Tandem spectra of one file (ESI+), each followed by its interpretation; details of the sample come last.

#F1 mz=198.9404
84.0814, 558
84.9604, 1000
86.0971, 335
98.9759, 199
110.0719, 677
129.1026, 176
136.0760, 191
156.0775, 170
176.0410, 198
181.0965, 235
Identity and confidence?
No confident formula. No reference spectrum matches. RT 0.3 min.

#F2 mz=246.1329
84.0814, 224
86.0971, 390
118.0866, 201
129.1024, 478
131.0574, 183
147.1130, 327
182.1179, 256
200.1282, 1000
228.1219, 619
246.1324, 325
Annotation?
Ion C11H20NO5+, likely [M+H]+ of C11H19NO5; structure open. RT 0.7 min.
Peaks: 84.0814 C5H10N+ | 86.0971 C5H12N+ | 118.0866 C5H12NO2+ | 182.1179 C10H16NO2+ (CH2O2 + H2O lost) | 200.1282 C10H18NO3+ (CH2O2 lost) | 246.1324 C11H20NO5+ precursor

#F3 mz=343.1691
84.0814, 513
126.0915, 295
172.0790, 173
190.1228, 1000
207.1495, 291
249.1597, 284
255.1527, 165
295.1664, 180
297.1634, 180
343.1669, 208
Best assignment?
Tentative composition C16H27N2O4S+. RT 5.0 min.
Peaks: 84.0814 C5H10N+ | 126.0915 C7H12NO+ | 172.0790 C8H14NOS+ | 190.1228 C12H16NO+ | 207.1495 C12H19N2O+ | 249.1597 C14H21N2O2+ (C2H6O2S lost) | 255.1527 C13H23N2OS+ (C3H4O3 lost) | 295.1664 C15H23N2O4+ (CH4S lost) | 297.1634 C15H25N2O2S+ (CH2O2 lost) | 343.1669 C16H27N2O4S+ precursor

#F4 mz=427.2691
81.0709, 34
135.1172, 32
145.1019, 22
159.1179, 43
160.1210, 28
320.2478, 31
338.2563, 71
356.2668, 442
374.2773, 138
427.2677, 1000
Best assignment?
Small ions: 159.1179 C12H15+, 145.1019 C11H13+, 135.1172 C10H15+. No confident formula. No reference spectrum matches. RT 6.8 min.

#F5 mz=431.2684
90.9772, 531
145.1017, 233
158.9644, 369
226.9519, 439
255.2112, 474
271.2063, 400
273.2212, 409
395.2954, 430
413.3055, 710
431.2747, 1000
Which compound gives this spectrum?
Small ions: 145.1017 C11H13+. No confident formula. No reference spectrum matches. RT 6.9 min.

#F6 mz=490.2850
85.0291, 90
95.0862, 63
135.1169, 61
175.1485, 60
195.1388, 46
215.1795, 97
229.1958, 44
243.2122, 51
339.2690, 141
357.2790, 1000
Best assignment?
Ion formula C24H44NO7S+; adduct and structure open. RT 7.5 min.

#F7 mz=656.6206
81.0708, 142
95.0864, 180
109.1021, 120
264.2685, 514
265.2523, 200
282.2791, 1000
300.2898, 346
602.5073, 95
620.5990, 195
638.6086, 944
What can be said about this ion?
A weak lead: Cer 40:0;O4, C40H81NO5, [M+H]+. RT 10.9 min.
Peaks: 81.0708 C6H9+ | 95.0864 C7H11+ | 109.1021 C8H13+ | 264.2685 C18H34N+ | 265.2523 C18H33O+ | 282.2791 C18H36NO+ | 300.2898 C18H38NO2+ | 620.5990 C40H78NO3+ (2 H2O lost) | 638.6086 C40H80NO4+ (H2O lost)

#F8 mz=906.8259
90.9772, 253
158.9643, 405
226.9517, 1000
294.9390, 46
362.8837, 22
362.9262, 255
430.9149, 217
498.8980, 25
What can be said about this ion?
Probably not a sample metabolite as such: salt cluster ion, C13H13O26Na14+. A better scan would help confirm this. RT 11.8 min.

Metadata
Source: Mus musculus
MS platform: Q Exactive
Sample metadata: material: feces; time: day 82; health: healthy; treatment: iron-deficient diet; extract: methanol-water (4:1); method: C18 reverse phase, positive ESI, Q Exactive
Data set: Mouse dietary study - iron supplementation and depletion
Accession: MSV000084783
